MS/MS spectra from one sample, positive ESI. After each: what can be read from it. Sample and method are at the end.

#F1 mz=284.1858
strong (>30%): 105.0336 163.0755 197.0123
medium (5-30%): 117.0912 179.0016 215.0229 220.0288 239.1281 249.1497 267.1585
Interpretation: C15H26NO4+; most likely C15H22O4 as [M+NH4]+. No structure assigned. Some main peaks are unassigned, so the spectrum may be mixed. Observed at 7.7 min.

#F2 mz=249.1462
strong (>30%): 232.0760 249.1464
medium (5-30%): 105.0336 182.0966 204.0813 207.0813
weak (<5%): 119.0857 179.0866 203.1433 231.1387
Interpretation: Composition C13H22NaO3+; not identified further. This ion alone may not settle the call. Observed at 7.7 min.

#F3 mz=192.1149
strong (>30%): 97.1013 [C7H13+ loss of C2H6ClNO] 139.1119 192.1153 [C9H19ClNO+ precursor]
medium (5-30%): 81.0701 [C6H9+] 93.0700 [C7H9+ loss of C2H10ClNO] 95.0857 [C7H11+ loss of C2H8ClNO] 97.0650 [C6H9O+ loss of C3H10ClN] 100.0758 [C5H10NO+ loss of C4H9Cl] 121.1013 156.1386 [C9H18NO+ loss of HCl]
Interpretation: C9H19ClNO+; most likely C9H18ClNO as [M+H]+. No structure assigned. Observed at 7.7 min.
Candidates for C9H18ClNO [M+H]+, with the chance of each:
- 9-chlorononanamide, NC(=O)CCCCCCCCCl, p=44%
- other, p=56%

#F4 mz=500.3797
strong (>30%): 117.0912 [C6H13O2+] 175.1331 [C9H19O3+]
medium (5-30%): 115.0757 [C6H11O2+] 233.1749 [C12H25O4+]
weak (<5%): 99.0806 101.0964 251.1856 309.2277 447.3481 483.3555
Interpretation: Likely PPG (8), CC(O)COC(C)COC(C)COC(C)COC(C)COC(C)COC(C)COC(C)CO (C24H50O9, [M+NH4]+). Likely class: Organooxygen compounds. Observed at 7.8 min.
Candidates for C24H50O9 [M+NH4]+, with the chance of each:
- PPG (8), CC(O)COC(C)COC(C)COC(C)COC(C)COC(C)COC(C)COC(C)CO, p=77%
- OCCCOCCCOCCCOCCCOCCCOCCCOCCCOCCCO, p=5%
- CC(O)COC(C)COC(C)COC(C)COCC(C)OCC(C)OCC(C)OCC(C)O, p=4%
- other, p=14%

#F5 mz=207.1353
strong (>30%): 207.1365 [C11H20NaO2+ precursor]
medium (5-30%): 81.0700 [C6H9+] 95.0856 [C7H11+] 105.0701 [C8H9+] 133.1014 [C10H13+ loss of CH7NaO2] 147.1170 [C11H15+ loss of H5NaO2] 149.0963 161.1327 165.1274 [C11H17O+ loss of H3NaO] 189.1276
Interpretation: C11H20NaO2+; most likely C11H20O2 as [M+Na]+. No structure assigned. This ion alone may not settle the call. Observed at 7.8 min.

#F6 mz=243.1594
strong (>30%): 95.0856 [C7H11+] 161.1327 [C12H17+ loss of CH6O4] 179.1433 [C12H19O+ loss of CH2O2 + H2O] 189.1276 [C13H17O+ loss of 3 H2O] 243.1595 [C13H23O4+ precursor]
medium (5-30%): 81.0701 [C6H9+] 119.0857 [C9H11+] 133.1014 [C10H13+] 147.1170 [C11H15+ loss of C2H8O4] 171.1170 [C13H15+ loss of H8O4]
Interpretation: C13H23O4+; most likely C13H22O4 as [M+H]+. No structure assigned. Likely class: Fatty Acyls. Observed at 7.8 min.

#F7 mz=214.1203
strong (>30%): 214.1205 [C12H17NNaO+ precursor]
medium (5-30%): 81.0700 [C6H9+] 83.0857 [C6H11+] 95.0493 [C6H7O+] 95.0856 [C7H11+] 100.1123 [C6H14N+] 141.0006 150.1361 158.0275 196.1423
Interpretation: Likely DEET, CCN(CC)C(=O)c1cccc(C)c1 (C12H17NO, [M+Na]+). Likely class: Benzene and substituted derivatives. This ion alone may not settle the call. Observed at 7.9 min.

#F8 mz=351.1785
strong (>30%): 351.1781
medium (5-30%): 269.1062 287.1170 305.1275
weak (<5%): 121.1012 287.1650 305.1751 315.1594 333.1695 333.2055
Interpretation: Ion formula probably C17H28NaO6+. This spectrum alone may not be enough to confirm it. Observed at 7.9 min.

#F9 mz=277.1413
strong (>30%): 277.1418 [C14H22NaO4+ precursor]
medium (5-30%): 95.0492 [C6H7O+] 97.1013 [C7H13+] 107.0706 [C4H11O3+] 121.1013 [C9H13+] 196.1051 214.1158 228.1312 235.1694 259.1694
Interpretation: Composition C14H22NaO4+; not identified further. This ion alone may not settle the call. Observed at 7.9 min.

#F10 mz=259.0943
strong (>30%): 195.1019 [C11H15O3+ loss of C2HNaO] 213.1121 259.0945 [C13H16NaO4+ precursor]
medium (5-30%): 107.0857 [C8H11+] 121.1013 [C9H13+] 131.0857 [C10H11+] 149.0964 [C10H13O+] 153.0912 [C9H13O2+] 167.1068 [C10H15O2+ loss of C3HNaO2] 224.1730
Interpretation: C13H16NaO4+; most likely C13H16O4 as [M+Na]+. No structure assigned. This scan alone may not settle the call. Observed at 7.9 min.

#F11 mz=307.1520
strong (>30%): 307.1521 [C15H24NaO5+ precursor]
medium (5-30%): 289.1800
weak (<5%): 95.0858 [C7H11+] 119.0856 [C9H11+] 121.1014 [C9H13+] 123.0803 [C8H11O+] 159.1176 [C12H15+] 261.1487 271.1697 289.1445
Interpretation: Composition C15H24NaO5+; not identified further. This ion alone may not settle the call. Observed at 8.0 min.

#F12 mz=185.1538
strong (>30%): 75.0444 [C3H7O2+] 81.0701 [C6H9+] 84.9599 85.0650 [C5H9O+] 93.0700 [C7H9+ loss of C4H12O2] 95.0856 [C7H11+ loss of C4H10O2] 107.0857 [C8H11+ loss of C3H10O2] 109.1013 [C8H13+ loss of C3H8O2] 149.1327 [C11H17+ loss of 2 H2O] 167.1432 [C11H19O+ loss of H2O]
Interpretation: C11H21O2+; most likely C11H20O2 as [M+H]+. No structure assigned. Observed at 8.0 min.

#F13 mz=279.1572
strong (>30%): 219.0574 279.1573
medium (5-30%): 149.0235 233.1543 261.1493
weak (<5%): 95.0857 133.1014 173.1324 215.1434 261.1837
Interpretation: Composition C14H24NaO4+; not identified further. This ion alone may not settle the call. Observed at 8.0 min.

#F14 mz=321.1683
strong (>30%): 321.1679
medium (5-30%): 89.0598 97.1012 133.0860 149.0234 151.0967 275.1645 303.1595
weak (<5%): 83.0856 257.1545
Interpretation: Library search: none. Formula candidates: C16H26NaO5+ (score 0.12, explains 76%). Low-mass fragments fit 151.0967 C6H15O4+, 133.0860 C6H13O3+, 97.1012 C7H13+, 89.0598 C4H9O2+, 83.0856 C6H11+. Observed at 8.0 min.

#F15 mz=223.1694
strong (>30%): 93.0699 [C7H9+] 107.0856 [C8H11+] 147.1169 [C11H15+ loss of C3H8O2] 149.0235 223.1688 [C14H23O2+ precursor]
medium (5-30%): 81.0700 [C6H9+] 95.0492 [C6H7O+] 95.0856 [C7H11+] 109.1013 [C8H13+] 133.1014 [C10H13+ loss of C4H10O2]
Interpretation: Composition C14H23O2+; not identified further. Observed at 8.1 min.

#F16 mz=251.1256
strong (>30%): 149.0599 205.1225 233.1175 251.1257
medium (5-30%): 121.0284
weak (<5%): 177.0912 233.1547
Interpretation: Ion formula probably C12H20NaO4+. This scan alone may not settle the call. Observed at 8.1 min.

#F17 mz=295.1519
strong (>30%): 295.1523 [C14H24NaO5+ precursor]
medium (5-30%): 81.0700 [C6H9+] 93.0700 [C7H9+] 95.0492 [C6H7O+] 95.0856 [C7H11+] 107.0855 [C8H11+] 151.1120 [C10H15O+] 221.1174 [C13H17O3+ loss of CH7NaO2] 277.1805 277.2168
Interpretation: Ion formula probably C14H24NaO5+. This ion alone may not settle the call. Observed at 8.1 min.

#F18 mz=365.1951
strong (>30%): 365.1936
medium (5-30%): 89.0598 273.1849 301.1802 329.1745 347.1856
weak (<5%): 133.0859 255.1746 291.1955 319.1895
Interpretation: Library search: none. Formula candidates: C20H29O6+ (score 0.89, explains 91%). The first would be C20H28O6 as [M+H]+. Assuming C20H29O6+: peaks explained: 347.1856 C20H27O5+, 329.1745 C20H25O4+, 301.1802 C19H25O3+, 291.1955 C18H27O3+, 273.1849 C18H25O2+, 255.1746 C18H23O+, 133.0859 C6H13O3+, 89.0598 C4H9O2+. Losses from the precursor: H2O to 347.1856, 2 H2O to 329.1745, CH2O2 to 319.1895, CH2O2 + H2O to 301.1802. Observed at 8.1 min.

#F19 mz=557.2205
strong (>30%): 195.0631 [C8H12NaO4+] 281.1000 [C12H18NaO6+] 557.2193 [C24H38NaO13+ precursor]
medium (5-30%): 213.0734 [C8H14NaO5+] 299.1103 [C12H20NaO7+] 367.1372 [C16H24NaO8+] 385.1469 [C16H26NaO9+] 453.1731 [C20H30NaO10+] 471.1851 [C20H32NaO11+ loss of C4H6O2]
weak (<5%): 299.0790
Interpretation: [M+Na]+ of C24H38O13; best candidate, uncertain: CC(O)CC(=O)OC(C)CC(=O)OC(C)CC(=O)OC(C)CC(=O)OC(C)CC(=O)OC(C)CC(=O)O. Likely class: Carboxylic acids and derivatives. Observed at 8.1 min.
Candidates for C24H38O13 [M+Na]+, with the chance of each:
- CC(O)CC(=O)OC(C)CC(=O)OC(C)CC(=O)OC(C)CC(=O)OC(C)CC(=O)OC(C)CC(=O)O, p=68%
- other, p=32%

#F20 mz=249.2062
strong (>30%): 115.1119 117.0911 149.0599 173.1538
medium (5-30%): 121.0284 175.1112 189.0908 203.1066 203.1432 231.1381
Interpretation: C13H29O4+; most likely C13H28O4 as [M+H]+. No structure assigned. Observed at 8.1 min.

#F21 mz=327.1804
strong (>30%): 195.1018 [C11H15O3+] 209.1538 [C13H21O2+]
medium (5-30%): 213.1123 [C11H17O4+] 225.1123 [C12H17O4+]
weak (<5%): 101.0234 107.0856 [C8H11+] 139.0390 153.0910 167.1070 327.1808 [C17H27O6+ precursor]
Interpretation: C17H27O6+; most likely C17H26O6 as [M+H]+. No structure assigned. Observed at 8.2 min.

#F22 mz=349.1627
strong (>30%): 235.0943 [C11H16NaO4+]
medium (5-30%): 331.1905 349.1616 [C17H26NaO6+ precursor]
weak (<5%): 171.1168 257.1546 278.2204 285.1850 296.2305 303.1958 313.1794
Interpretation: Ion formula probably C17H26NaO6+. Observed at 8.2 min.

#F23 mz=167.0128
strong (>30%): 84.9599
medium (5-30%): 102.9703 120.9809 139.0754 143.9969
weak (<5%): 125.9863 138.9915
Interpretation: Reads as inorganic or metal-containing ion. Observed at 8.2 min.

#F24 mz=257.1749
strong (>30%): 221.1539 [C14H21O2+ loss of 2 H2O] 239.1643 [C14H23O3+ loss of H2O]
medium (5-30%): 95.0856 [C7H11+] 119.0856 [C9H11+] 123.0804 [C8H11O+] 175.1483 [C13H19+ loss of CH6O4] 185.1326 [C14H17+ loss of H8O4] 193.1588 [C13H21O+ loss of CH2O2 + H2O] 203.1433 [C14H19O+ loss of 3 H2O] 257.1747 [C14H25O4+ precursor]
Interpretation: A weak lead: FA 14:2;O2, C14H24O4, [M+H]+. Observed at 8.3 min.

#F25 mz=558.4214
strong (>30%): 117.0911 [C6H13O2+] 175.1330 [C9H19O3+]
medium (5-30%): 89.0598 [C4H9O2+] 97.1013 [C7H13+] 115.0754 [C6H11O2+] 133.0859 [C6H13O3+] 233.1748 [C12H25O4+]
weak (<5%): 83.0858 87.0442 99.0806
Interpretation: [M+NH4]+ of C27H56O10; a weak lead is PPG (9), CC(O)COC(C)COC(C)COC(C)COC(C)COC(C)COC(C)COC(C)COC(C)CO or something close to it. Observed at 8.5 min.
Candidates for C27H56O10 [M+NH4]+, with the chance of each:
- PPG (9), CC(O)COC(C)COC(C)COC(C)COC(C)COC(C)COC(C)COC(C)COC(C)CO, p=36%
- other, p=64%

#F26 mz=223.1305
strong (>30%): 223.1310 [C11H20NaO3+ precursor]
medium (5-30%): 81.0701 [C6H9+] 93.0699 [C7H9+] 95.0855 [C7H11+] 99.0442 [C5H7O2+] 107.0856 [C8H11+] 121.1014 [C9H13+] 147.1170 [C11H15+ loss of H5NaO3] 187.1485 205.1587
Interpretation: Ion formula probably C11H20NaO3+. Observed at 8.5 min.

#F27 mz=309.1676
strong (>30%): 309.1678 [C15H26NaO5+ precursor]
medium (5-30%): 95.0492 [C6H7O+] 109.0650 [C7H9O+] 291.1948
weak (<5%): 93.0700 [C7H9+] 107.0856 [C8H11+] 137.0960 [C9H13O+] 161.0970 [C11H13O+] 165.0911 [C10H13O2+] 273.1852
Interpretation: Composition C15H26NaO5+; not identified further. This ion alone may not settle the call. Observed at 8.5 min.

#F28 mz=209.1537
strong (>30%): 84.9599 95.0492 [C6H7O+] 151.1120 [C10H15O+ loss of C3H6O] 209.1535 [C13H21O2+ precursor]
medium (5-30%): 102.9703 119.0856 [C9H11+ loss of C4H10O2] 121.1013 [C9H13+ loss of C4H8O2] 143.9970 173.1326 [C13H17+ loss of 2 H2O] 191.1433 [C13H19O+ loss of H2O]
Interpretation: C13H21O2+; most likely C13H20O2 as [M+H]+. No structure assigned. Observed at 8.5 min.

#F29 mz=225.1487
strong (>30%): 100.1121 121.0649 [C8H9O+] 149.0962 [C10H13O+ loss of C3H8O2] 225.1489 [C13H21O3+ precursor]
medium (5-30%): 83.0857 [C6H11+] 109.0649 [C7H9O+] 143.1180 147.1169 [C11H15+ loss of C2H6O3] 193.1224 [C12H17O2+ loss of CH4O] 197.1536 [C12H21O2+ loss of CO]
Interpretation: C13H21O3+; most likely C13H20O3 as [M+H]+. No structure assigned. Observed at 8.5 min.

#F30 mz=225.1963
strong (>30%): 100.1122 [C6H14N+] 121.0649 [C8H9O+] 149.0963 225.1964 [C13H25N2O+ precursor]
medium (5-30%): 83.0857 [C6H11+] 109.0650 [C7H9O+] 143.1181 [C7H15N2O+ loss of C6H10] 147.1170 [C11H15+ loss of C2H10N2O] 193.1225 197.1537
Interpretation: [M+H]+ of C13H24N2O; probably Dicyclohexylurea, O=C(NC1CCCCC1)NC1CCCCC1 or a near isomer. Observed at 8.5 min.
Candidates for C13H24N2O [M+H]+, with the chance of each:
- Dicyclohexylurea, O=C(NC1CCCCC1)NC1CCCCC1, p=49%
- other, p=51%

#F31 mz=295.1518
strong (>30%): 295.1523 [C14H24NaO5+ precursor]
medium (5-30%): 249.1853 277.1803
weak (<5%): 81.0702 [C6H9+] 93.0699 [C7H9+] 95.0856 [C7H11+] 107.0858 [C8H11+] 119.0857 [C9H11+] 121.1016 [C9H13+] 259.1700
Interpretation: Composition C14H24NaO5+; not identified further. This ion alone may not settle the call. Observed at 8.6 min.

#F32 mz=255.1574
strong (>30%): 195.1382 [C12H19O2+ loss of H5NaO2] 255.1576 [C12H24NaO4+ precursor]
medium (5-30%): 95.0856 [C7H11+] 109.1013 [C8H13+] 137.0963 [C9H13O+] 139.0755 [C8H11O2+] 149.1328 [C11H17+] 151.1483 [C11H19+] 167.1434 [C11H19O+ loss of CH5NaO3]
weak (<5%): 191.1434
Interpretation: Ion formula probably C12H24NaO4+. This scan alone may not settle the call. Observed at 8.6 min.

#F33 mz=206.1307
strong (>30%): 135.1170 206.1313 [C10H21ClNO+ precursor]
medium (5-30%): 83.0858 [C6H11+] 95.0857 [C7H11+] 97.0649 [C6H9O+] 100.0758 [C5H10NO+] 107.0857 [C8H11+ loss of C2H10ClNO] 111.1170 [C8H15+ loss of C2H6ClNO] 153.1276 170.1542 [C10H20NO+ loss of HCl]
Interpretation: Ion formula probably C10H21ClNO+. Observed at 8.6 min.

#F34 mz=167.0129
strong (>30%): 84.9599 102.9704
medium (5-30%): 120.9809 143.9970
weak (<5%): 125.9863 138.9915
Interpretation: Reads as inorganic or metal-containing ion. Observed at 8.7 min.

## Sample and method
Source given for the study: environmental samples
Instrument: Q Exactive
This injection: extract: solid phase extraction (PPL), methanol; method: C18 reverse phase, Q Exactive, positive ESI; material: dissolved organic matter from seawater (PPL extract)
Dataset: Lab ETNP 2017 and 2018
